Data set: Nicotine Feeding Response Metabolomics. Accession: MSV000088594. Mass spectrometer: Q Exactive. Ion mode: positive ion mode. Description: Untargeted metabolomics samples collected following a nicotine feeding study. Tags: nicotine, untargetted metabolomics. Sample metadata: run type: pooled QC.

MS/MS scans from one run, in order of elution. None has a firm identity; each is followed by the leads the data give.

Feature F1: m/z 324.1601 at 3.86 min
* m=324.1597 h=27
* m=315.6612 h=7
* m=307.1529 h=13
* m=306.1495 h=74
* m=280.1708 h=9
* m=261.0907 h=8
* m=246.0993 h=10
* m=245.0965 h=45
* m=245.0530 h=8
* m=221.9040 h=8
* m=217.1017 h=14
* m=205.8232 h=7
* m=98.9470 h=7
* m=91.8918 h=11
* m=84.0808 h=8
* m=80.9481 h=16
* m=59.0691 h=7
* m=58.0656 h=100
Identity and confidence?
C20H22NO3+; most likely C20H21NO3 as [M+H]+. No structure assigned.
Structure candidates for C20H21NO3 [M+H]+, most likely first: CN(C)CCC=C1c2ccccc2COc2ccc(C(=O)O)cc21, p=40% | other, p=60%
Peak assignments: m/z 58.0656 C3H8N+ | m/z 84.0808 C5H10N+ | m/z 217.1017 C17H13+ | m/z 245.0965 C18H13O+ (loss of C2H9NO2) | m/z 261.0907 C18H13O2+ (loss of C2H9NO) | m/z 280.1708 C19H22NO+ (loss of CO2) | m/z 306.1495 C20H20NO2+ (loss of H2O) | m/z 324.1597 C20H22NO3+ precursor

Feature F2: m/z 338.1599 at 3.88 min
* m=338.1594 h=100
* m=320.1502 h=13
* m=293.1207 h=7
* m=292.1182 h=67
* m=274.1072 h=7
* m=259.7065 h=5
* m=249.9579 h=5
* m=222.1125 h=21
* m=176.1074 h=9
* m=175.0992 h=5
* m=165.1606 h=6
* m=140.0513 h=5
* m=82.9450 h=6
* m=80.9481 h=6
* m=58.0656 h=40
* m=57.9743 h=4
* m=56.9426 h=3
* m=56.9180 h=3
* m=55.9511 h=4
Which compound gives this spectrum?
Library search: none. Candidate ion formulas, none certain: C17H24NO6+ (56% of fragment height). Top candidate: [M+H]+ of C17H23NO6. Under C17H24NO6+: main product ions: 320.1502 C17H22NO5+, 292.1182 C15H18NO5+, 274.1072 C15H16NO4+, 222.1125 C12H16NO3+, 176.1074 C11H14NO+, 58.0656 C3H8N+. Neutral losses: H2O to 320.1502, C2H6O to 292.1182, C6H10O5 to 176.1074.

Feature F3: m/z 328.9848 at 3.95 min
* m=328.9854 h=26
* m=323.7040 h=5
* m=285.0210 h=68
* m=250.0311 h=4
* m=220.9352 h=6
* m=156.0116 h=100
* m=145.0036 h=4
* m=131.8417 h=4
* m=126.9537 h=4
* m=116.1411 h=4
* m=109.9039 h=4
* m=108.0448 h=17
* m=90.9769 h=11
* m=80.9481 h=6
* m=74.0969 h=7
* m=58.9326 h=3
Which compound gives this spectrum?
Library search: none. No formula scored well. Fragments with one fitting formula: 108.0448 C6H6NO+, 74.0969 C4H12N+.

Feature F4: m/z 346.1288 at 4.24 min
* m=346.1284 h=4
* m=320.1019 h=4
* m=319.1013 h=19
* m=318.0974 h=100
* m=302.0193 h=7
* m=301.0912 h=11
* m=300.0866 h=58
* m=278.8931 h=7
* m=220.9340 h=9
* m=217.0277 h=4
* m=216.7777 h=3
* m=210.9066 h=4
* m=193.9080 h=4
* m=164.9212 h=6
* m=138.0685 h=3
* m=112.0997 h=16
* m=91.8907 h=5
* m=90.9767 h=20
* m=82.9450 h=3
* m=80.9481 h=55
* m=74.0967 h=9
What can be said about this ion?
C18H20NO6+; most likely C18H19NO6 as [M+H]+. No structure assigned. This ion alone may not settle the call.
Peak assignments: m/z 74.0967 C4H12N+ | m/z 300.0866 C16H14NO5+ (loss of C2H6O) | m/z 318.0974 C16H16NO6+ (loss of C2H4) | m/z 346.1284 C18H20NO6+ precursor

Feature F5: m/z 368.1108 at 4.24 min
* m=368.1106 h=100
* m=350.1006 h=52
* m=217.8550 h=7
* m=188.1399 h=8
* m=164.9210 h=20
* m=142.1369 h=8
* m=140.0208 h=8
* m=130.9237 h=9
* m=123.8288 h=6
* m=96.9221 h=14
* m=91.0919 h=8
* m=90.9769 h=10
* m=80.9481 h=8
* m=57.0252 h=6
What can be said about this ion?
Ion formula probably C18H19NNaO6+. This scan alone may not settle the call.

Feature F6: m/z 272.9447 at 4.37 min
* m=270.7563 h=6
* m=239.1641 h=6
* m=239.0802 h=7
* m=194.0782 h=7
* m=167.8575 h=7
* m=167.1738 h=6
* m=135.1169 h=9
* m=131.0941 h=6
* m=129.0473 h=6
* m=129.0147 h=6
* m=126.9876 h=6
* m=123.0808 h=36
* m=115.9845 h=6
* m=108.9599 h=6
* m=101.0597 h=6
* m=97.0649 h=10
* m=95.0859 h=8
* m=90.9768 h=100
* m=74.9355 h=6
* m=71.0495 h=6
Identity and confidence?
Reads as inorganic or metal-containing ion. This scan alone may not settle the call.

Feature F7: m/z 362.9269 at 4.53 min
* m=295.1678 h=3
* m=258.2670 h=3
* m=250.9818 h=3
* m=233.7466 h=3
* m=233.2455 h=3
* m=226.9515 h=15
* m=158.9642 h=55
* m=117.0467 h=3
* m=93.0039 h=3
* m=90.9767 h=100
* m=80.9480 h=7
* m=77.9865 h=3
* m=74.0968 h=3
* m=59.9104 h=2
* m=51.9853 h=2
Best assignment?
Probably not a sample metabolite as such: salt cluster ion, C5H5O10Na6+.

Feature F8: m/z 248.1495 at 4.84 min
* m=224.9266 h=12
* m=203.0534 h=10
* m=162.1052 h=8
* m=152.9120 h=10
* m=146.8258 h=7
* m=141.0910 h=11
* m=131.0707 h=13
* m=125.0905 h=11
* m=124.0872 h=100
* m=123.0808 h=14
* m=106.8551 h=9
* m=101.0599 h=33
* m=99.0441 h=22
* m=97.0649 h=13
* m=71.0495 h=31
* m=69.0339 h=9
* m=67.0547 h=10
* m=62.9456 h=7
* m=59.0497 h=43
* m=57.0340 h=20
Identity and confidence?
C11H22NO5+; most likely C11H18O5 as [M+NH4]+. No structure assigned. This scan alone may not settle the call.
Peak assignments: m/z 57.0340 C3H5O+ | m/z 59.0497 C3H7O+ | m/z 67.0547 C5H7+ | m/z 69.0339 C4H5O+ | m/z 71.0495 C4H7O+ | m/z 97.0649 C6H9O+ | m/z 99.0441 C5H7O2+ | m/z 101.0599 C5H9O2+ | m/z 123.0808 C8H11O+ | m/z 131.0707 C6H11O3+ | m/z 141.0910 C8H13O2+

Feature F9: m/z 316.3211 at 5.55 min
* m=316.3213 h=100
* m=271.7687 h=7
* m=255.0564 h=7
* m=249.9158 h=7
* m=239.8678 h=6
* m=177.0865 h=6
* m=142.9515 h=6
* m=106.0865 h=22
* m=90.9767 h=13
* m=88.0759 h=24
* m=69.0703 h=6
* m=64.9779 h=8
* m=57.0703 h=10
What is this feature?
Ion formula probably C19H42NO2+.
Structure candidates for C19H38O2 [M+NH4]+, most likely first: FA 19:0, CCCCCCCCCCCCCCCCCCC(=O)O, p=30% | Methyl stearate, CCCCCCCCCCCCCCCCCC(=O)OC, p=6% | other, p=64%
Peak assignments: m/z 57.0703 C4H9+ | m/z 69.0703 C5H9+ | m/z 88.0759 C4H10NO+ | m/z 106.0865 C4H12NO2+ | m/z 316.3213 C19H42NO2+ precursor

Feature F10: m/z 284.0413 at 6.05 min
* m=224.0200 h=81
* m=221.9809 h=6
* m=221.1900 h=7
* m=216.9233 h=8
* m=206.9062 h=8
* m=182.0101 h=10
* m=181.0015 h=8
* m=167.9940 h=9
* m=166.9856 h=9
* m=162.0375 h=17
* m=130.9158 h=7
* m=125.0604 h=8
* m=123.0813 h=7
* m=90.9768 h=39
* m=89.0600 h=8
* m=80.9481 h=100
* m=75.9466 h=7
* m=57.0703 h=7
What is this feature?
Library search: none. No formula scored well. Neutral losses: C2H4O2 to 224.0200. Fragments with one fitting formula: 125.0604 C7H9O2+, 57.0703 C4H9+.

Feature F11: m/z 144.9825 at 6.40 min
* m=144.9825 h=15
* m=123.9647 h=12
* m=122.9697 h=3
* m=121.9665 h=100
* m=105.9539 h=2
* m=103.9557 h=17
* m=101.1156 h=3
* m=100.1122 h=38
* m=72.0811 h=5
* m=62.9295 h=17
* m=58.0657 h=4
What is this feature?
Reads as inorganic or metal-containing ion.

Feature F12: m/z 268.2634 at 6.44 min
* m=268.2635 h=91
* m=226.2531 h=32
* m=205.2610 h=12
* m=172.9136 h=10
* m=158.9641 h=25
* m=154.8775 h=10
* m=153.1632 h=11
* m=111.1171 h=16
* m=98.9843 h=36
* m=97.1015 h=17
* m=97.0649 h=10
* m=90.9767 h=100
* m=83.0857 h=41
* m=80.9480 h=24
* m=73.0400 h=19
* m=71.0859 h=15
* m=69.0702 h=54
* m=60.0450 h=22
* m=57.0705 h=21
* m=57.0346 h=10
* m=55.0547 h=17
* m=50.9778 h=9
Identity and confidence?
Ion formula probably C17H34NO+.
Structure candidates for C17H33NO [M+H]+, most likely first: N-[(E)-pentadec-2-enyl]acetamide, CCCCCCCCCCCCC=CCNC(C)=O, p=33% | other, p=67%
Peak assignments: m/z 55.0547 C4H7+ | m/z 57.0705 C4H9+ | m/z 60.0450 C2H6NO+ | m/z 69.0702 C5H9+ | m/z 71.0859 C5H11+ | m/z 83.0857 C6H11+ | m/z 97.0649 C6H9O+ | m/z 97.1015 C7H13+ | m/z 111.1171 C8H15+ | m/z 153.1632 C11H21+ | m/z 226.2531 C15H32N+ (loss of C2H2O) | m/z 268.2635 C17H34NO+ precursor

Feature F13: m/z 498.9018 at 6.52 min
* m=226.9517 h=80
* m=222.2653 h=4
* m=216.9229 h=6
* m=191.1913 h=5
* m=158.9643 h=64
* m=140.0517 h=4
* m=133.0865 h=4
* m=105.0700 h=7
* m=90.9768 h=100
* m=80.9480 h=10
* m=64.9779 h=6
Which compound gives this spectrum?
Probably not a sample metabolite as such: salt cluster ion, C7H3O10F6Na6+.

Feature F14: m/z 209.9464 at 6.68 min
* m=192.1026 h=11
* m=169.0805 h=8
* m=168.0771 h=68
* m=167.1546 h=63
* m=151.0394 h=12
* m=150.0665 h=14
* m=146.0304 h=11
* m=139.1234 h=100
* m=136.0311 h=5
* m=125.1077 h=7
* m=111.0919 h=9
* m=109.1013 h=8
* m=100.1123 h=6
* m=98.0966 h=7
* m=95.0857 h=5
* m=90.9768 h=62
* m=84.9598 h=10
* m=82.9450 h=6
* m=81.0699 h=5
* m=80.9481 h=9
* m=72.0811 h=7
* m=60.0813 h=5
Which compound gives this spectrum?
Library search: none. No formula scored well.

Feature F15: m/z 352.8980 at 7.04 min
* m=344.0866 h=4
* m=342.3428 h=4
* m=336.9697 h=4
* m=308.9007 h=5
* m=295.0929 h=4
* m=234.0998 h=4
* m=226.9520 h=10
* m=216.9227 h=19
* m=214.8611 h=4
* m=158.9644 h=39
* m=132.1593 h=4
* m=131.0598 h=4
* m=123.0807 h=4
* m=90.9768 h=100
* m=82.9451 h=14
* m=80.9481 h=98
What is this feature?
Reads as inorganic or metal-containing ion.

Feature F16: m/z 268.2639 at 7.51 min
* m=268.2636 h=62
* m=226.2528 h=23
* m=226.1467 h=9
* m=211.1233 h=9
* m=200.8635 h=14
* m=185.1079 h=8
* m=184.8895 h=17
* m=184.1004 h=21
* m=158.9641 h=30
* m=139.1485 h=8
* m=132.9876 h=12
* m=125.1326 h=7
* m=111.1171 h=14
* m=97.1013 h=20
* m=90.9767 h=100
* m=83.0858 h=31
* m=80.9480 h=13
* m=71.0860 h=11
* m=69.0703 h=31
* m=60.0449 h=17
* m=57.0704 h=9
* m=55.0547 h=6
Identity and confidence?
Ion formula probably C17H34NO+.

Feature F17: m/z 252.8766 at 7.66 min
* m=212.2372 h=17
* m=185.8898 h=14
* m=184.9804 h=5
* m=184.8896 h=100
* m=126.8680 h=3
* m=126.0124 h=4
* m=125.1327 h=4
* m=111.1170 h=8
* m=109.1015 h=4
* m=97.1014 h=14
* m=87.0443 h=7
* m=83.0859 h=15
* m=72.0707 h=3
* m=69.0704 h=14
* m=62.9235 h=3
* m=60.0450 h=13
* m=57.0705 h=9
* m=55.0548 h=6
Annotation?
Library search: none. No formula scored well.

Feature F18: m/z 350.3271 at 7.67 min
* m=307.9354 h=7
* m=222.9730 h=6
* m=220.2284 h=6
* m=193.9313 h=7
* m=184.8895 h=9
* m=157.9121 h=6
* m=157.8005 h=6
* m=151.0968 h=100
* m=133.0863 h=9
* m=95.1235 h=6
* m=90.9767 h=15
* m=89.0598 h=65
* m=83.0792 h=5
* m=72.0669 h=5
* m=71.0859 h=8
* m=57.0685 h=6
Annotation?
Tentatively 2-[2-(2-tridecoxyethoxy)ethoxy]ethanol, CCCCCCCCCCCCCOCCOCCOCCO or a related isomer (C19H40O4, [M+NH4]+). This scan alone may not settle the call.
Structure candidates for C19H40O4 [M+NH4]+, most likely first: 2-[2-(2-tridecoxyethoxy)ethoxy]ethanol, CCCCCCCCCCCCCOCCOCCOCCO, p=31% | 2-[2-(2-tridecan-2-yloxyethoxy)ethoxy]ethanol, CCCCCCCCCCCC(C)OCCOCCOCCO, p=4% | 2-[2-[2-(11-methyldodecoxy)ethoxy]ethoxy]ethanol, CC(C)CCCCCCCCCCOCCOCCOCCO, p=3% | other, p=62%
Peak assignments: m/z 71.0859 C5H11+ | m/z 151.0968 C6H15O4+

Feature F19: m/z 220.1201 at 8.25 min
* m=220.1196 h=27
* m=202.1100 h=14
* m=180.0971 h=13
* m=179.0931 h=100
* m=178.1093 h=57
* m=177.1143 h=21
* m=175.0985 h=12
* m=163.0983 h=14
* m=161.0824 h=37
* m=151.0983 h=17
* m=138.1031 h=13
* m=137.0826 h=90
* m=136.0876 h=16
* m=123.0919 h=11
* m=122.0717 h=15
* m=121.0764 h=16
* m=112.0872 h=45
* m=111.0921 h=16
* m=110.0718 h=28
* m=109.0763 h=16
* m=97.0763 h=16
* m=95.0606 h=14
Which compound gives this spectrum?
Ion formula probably C10H14N5O+.
Peak assignments: m/z 95.0606 C5H7N2+ | m/z 97.0763 C5H9N2+ | m/z 109.0763 C6H9N2+ | m/z 110.0718 C5H8N3+ | m/z 111.0921 C6H11N2+ | m/z 112.0872 C5H10N3+ | m/z 121.0764 C7H9N2+ (loss of C3H5N3O) | m/z 122.0717 C6H8N3+ (loss of C4H6N2O) | m/z 123.0919 C7H11N2+ (loss of C3H3N3O) | m/z 136.0876 C7H10N3+ (loss of C3H4N2O) | m/z 137.0826 C6H9N4+ (loss of C4H5NO) | m/z 138.1031 C7H12N3+ (loss of C3H2N2O) | m/z 151.0983 C7H11N4+ (loss of C3H3NO) | m/z 161.0824 C8H9N4+ (loss of C2H5NO) | m/z 163.0983 C8H11N4+ (loss of C2H3NO) | m/z 175.0985 C9H11N4+ (loss of CH3NO) | m/z 178.1093 C8H12N5+ (loss of C2H2O) | m/z 179.0931 C8H11N4O+ (loss of C2H3N) | m/z 202.1100 C10H12N5+ (loss of H2O) | m/z 220.1196 C10H14N5O+ precursor

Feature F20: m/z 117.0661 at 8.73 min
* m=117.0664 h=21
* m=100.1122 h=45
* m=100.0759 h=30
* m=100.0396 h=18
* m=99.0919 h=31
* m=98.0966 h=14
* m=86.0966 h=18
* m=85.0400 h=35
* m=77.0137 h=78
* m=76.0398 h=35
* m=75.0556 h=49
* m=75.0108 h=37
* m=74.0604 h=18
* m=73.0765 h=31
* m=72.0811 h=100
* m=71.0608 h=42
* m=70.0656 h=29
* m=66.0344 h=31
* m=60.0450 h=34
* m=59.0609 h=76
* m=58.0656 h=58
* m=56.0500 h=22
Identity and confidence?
The ion is C4H9N2O2+.

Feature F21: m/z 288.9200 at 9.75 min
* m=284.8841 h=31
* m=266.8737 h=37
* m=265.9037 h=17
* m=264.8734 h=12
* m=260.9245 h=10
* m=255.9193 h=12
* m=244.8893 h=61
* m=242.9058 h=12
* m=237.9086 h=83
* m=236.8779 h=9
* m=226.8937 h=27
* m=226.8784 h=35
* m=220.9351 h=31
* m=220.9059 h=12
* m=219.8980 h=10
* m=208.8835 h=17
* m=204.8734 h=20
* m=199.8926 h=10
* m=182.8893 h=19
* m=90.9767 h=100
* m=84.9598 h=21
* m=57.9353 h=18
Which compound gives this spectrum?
Reads as inorganic or metal-containing ion.
